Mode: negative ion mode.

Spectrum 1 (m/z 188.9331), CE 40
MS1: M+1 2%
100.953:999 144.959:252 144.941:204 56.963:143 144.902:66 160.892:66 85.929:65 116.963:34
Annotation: Likely inorganic or metal-containing ion. Elutes at 0.2 min.

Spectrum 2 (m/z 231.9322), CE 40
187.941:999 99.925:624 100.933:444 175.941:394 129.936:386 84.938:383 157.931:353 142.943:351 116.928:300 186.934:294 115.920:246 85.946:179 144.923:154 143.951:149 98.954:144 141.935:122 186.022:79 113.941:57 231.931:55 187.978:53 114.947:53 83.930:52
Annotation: Likely inorganic or metal-containing ion. Elutes at 0.2 min.

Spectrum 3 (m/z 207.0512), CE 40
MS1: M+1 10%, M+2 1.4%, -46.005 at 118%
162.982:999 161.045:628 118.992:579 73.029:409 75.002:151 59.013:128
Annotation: Neutral losses: CH2O2 to 161.045. Tentative composition C7H11O7-. Much of the strong signal is not assigned to this ion. Elutes at 0.2 min.

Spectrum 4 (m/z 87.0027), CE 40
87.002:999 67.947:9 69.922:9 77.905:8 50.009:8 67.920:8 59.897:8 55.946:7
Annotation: Likely inorganic or metal-containing ion. The spectrum may be mixed. Elutes at 0.2 min.

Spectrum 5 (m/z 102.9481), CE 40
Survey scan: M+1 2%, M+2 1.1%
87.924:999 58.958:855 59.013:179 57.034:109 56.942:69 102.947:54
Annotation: Neutral losses: CO2 to 58.958. No formula scored well. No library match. Elutes at 0.2 min.

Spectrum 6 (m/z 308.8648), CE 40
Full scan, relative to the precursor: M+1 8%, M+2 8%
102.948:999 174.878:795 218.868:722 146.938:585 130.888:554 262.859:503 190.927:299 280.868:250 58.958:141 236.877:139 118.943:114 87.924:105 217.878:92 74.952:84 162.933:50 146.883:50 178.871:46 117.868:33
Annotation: Likely inorganic or metal-containing ion. Elutes at 0.2 min.

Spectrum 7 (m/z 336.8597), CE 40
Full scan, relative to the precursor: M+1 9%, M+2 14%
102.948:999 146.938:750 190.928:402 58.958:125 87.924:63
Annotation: Likely inorganic or metal-containing ion. Elutes at 0.2 min.

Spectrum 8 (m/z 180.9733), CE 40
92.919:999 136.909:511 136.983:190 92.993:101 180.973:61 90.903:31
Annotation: Likely inorganic or metal-containing ion. The spectrum may be mixed. Elutes at 0.1 min.
